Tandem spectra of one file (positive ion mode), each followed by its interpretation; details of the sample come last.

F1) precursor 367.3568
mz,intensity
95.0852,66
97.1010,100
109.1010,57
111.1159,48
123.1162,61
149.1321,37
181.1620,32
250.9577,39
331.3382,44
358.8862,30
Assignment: A weak lead: FA 24:1, C24H46O2, [M+H]+. Eluted at 41.0 min.
Peaks:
95.0852 C7H11+
97.1010 C7H13+
109.1010 C8H13+
111.1159 C8H15+
123.1162 C9H15+
149.1321 C11H17+

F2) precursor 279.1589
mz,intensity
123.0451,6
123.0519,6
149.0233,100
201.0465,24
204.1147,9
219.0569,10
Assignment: Likely formula C16H22O4 ([M+H]+, ion C16H23O4+). Class: Benzene and substituted derivatives. A better scan would help confirm this. Eluted at 41.4 min.
Chance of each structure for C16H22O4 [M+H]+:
Diisobutyl phthalate, CC(C)COC(=O)c1ccccc1C(=O)OCC(C)C, p=27%
Octyl hydrogen phthalate, CCCCCCCCOC(=O)c1ccccc1C(=O)O, p=6%
Dibutyl phthalate, CCCCOC(=O)c1ccccc1C(=O)OCCCC, p=6%
2-Methyl butyl propyl phthalate, CCCOC(=O)c1ccccc1C(=O)OCC(C)CC, p=3%
something else, p=58%
Peaks:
149.0233 C8H5O3+ (loss of C8H18O)

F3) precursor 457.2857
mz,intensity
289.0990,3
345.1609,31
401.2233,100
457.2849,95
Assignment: Likely formula C28H41O3P ([M+H]+, ion C28H42O3P+). Eluted at 42.9 min.
Chance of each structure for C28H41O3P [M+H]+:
CC(C)(C)c1cc(C(C)(C)C)c2op(O)oc3c(C(C)(C)C)cc(C(C)(C)C)cc3c2c1, p=27%
something else, p=73%
Peaks:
345.1609 C20H26O3P+ (loss of C8H16)
401.2233 C24H34O3P+ (loss of C4H8)
457.2849 precursor

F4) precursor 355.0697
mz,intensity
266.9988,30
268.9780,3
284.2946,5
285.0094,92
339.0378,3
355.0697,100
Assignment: Reads as siloxane background ion. Eluted at 41.7 min.

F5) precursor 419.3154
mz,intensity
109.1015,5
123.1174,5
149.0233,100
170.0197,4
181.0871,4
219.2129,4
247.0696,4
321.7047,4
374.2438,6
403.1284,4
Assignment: Likely formula C26H42O4 ([M+H]+, ion C26H43O4+). Eluted at 41.4 min.
Chance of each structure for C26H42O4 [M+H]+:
Diisononyl phthalate, CC(C)CCCCCCOC(=O)c1ccccc1C(=O)OCCCCCCC(C)C, p=13%
Octyl decyl phthalate, CCCCCCCCCCOC(=O)c1ccccc1C(=O)OCCCCCCCC, p=7%
2-O-(5-methylhexyl) 1-O-undecyl benzene-1,2-dicarboxylate, CCCCCCCCCCCOC(=O)c1ccccc1C(=O)OCCCCC(C)C, p=5%
1-O-dodecyl 2-O-(4-methylpentyl) benzene-1,2-dicarboxylate, CCCCCCCCCCCCOC(=O)c1ccccc1C(=O)OCCCC(C)C, p=5%
2-O-butan-2-yl 1-O-tetradecyl benzene-1,2-dicarboxylate, CCCCCCCCCCCCCCOC(=O)c1ccccc1C(=O)OC(C)CC, p=4%
something else, p=66%
Peaks:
109.1015 C8H13+
123.1174 C9H15+
149.0233 C8H5O3+

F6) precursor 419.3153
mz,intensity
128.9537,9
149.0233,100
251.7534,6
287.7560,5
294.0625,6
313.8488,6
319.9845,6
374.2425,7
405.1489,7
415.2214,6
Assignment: Likely formula C26H42O4 ([M+H]+, ion C26H43O4+). Eluted at 42.5 min.
Chance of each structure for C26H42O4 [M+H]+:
Diisononyl phthalate, CC(C)CCCCCCOC(=O)c1ccccc1C(=O)OCCCCCCC(C)C, p=12%
Octyl decyl phthalate, CCCCCCCCCCOC(=O)c1ccccc1C(=O)OCCCCCCCC, p=6%
2-O-(5-methylhexyl) 1-O-undecyl benzene-1,2-dicarboxylate, CCCCCCCCCCCOC(=O)c1ccccc1C(=O)OCCCCC(C)C, p=4%
Dinonyl phthalate, CCCCCCCCCOC(=O)c1ccccc1C(=O)OCCCCCCCCC, p=4%
1-O-dodecyl 2-O-(4-methylpentyl) benzene-1,2-dicarboxylate, CCCCCCCCCCCCOC(=O)c1ccccc1C(=O)OCCCC(C)C, p=4%
something else, p=70%
Peaks:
149.0233 C8H5O3+

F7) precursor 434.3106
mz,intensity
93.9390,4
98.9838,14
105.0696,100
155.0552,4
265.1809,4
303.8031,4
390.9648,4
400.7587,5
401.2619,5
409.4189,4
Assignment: Ranked ion formulas (unconfirmed): C22H44NO7+, score 0.23. Fragments with one fitting formula: 105.0696 C8H9+. Eluted at 40.8 min.

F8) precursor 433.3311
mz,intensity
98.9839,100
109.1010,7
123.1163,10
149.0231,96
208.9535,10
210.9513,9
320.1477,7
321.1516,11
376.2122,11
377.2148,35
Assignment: Best ion formula, uncertain: C27H45O4+. Eluted at 41.6 min.

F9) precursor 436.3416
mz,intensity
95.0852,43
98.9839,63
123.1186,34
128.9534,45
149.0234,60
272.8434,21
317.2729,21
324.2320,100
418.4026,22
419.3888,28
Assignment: Best ion formula, uncertain: C26H46NO4+. A better scan would help confirm this. Eluted at 41.0 min.

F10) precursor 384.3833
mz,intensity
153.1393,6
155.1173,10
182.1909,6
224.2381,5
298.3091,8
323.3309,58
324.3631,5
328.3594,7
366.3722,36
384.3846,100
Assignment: Best ion formula, uncertain: C24H50NO2+. A better scan would help confirm this. Eluted at 41.2 min.
Peaks:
182.1909 C12H24N+
298.3091 C19H40NO+ (loss of C5H10O)
323.3309 C22H43O+ (loss of C2H7NO)
324.3631 C22H46N+ (loss of C2H4O2)
366.3722 C24H48NO+ (loss of H2O)
384.3846 precursor

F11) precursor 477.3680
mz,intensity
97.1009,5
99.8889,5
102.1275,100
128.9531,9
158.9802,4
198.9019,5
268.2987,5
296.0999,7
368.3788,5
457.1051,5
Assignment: Ranked ion formulas (unconfirmed): C28H49N2O4+, score 0.38. Fragments with one fitting formula: 102.1275 C6H16N+. Eluted at 40.7 min.

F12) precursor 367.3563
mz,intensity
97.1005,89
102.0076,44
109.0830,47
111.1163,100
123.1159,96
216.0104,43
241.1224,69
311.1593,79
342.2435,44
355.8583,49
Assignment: A weak lead: FA 24:1, C24H46O2, [M+H]+. Eluted at 42.2 min.

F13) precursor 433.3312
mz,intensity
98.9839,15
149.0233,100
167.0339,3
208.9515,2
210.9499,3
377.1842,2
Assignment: Best ion formula, uncertain: C27H45O4+. Eluted at 42.5 min.
Chance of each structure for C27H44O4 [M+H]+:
2-O-decyl 1-O-nonyl benzene-1,2-dicarboxylate, CCCCCCCCCCOC(=O)c1ccccc1C(=O)OCCCCCCCCC, p=16%
something else, p=84%
Peaks:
149.0233 C8H5O3+

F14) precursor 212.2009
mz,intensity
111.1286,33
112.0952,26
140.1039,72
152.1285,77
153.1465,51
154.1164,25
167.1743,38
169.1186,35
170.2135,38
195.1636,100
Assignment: Best ion formula, uncertain: C13H26NO+. A better scan would help confirm this. Much of the strong signal is not assigned to this ion. Eluted at 43.3 min.

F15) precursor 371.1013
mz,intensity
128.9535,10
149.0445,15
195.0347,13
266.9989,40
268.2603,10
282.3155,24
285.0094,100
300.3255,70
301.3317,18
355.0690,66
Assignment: Reads as siloxane background ion. Eluted at 42.9 min.

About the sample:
Organism: Homo sapiens
Mass spectrometer: LTQ Orbitrap Velos
Treatment: mock infection (no virus)
Method: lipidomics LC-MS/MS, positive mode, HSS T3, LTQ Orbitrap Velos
Time: 0 h
Material: primary lung fibroblasts
Data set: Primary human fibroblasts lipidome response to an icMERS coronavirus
